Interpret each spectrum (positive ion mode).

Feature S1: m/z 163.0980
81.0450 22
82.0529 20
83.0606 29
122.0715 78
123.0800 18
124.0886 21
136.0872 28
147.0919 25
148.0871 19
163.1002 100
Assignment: Precursor loses HCN to 136.0872. Formula candidates: C8H11N4+ 0.75. Under C8H11N4+: fragment formulas: 136.0872 C7H10N3+, 122.0715 C6H8N3+, 83.0606 C4H7N2+, 81.0450 C4H5N2+. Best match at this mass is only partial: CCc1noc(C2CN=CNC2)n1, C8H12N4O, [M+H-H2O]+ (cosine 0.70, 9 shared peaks). Eluted at 404 s.

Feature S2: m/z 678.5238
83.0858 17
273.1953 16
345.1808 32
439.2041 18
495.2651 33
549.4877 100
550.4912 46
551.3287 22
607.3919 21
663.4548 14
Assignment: Fragments with one fitting formula: 83.0858 C6H11+. Formula: undetermined. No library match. Eluted at 374 s.

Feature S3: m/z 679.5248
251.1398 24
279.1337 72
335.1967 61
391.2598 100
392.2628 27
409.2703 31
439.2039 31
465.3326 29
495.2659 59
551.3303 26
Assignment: Formula candidates: C39H71N2O7+ 0.08. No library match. Eluted at 380 s.

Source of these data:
Source: Zea mays
Acquired on: Q-Exactive
Preparation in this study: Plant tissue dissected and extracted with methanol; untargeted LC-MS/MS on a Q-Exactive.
Extract: methanol
Treatment: untreated control
Material: corn plant tissue
Dataset: Corn-Bacillus Interaction V
Accession: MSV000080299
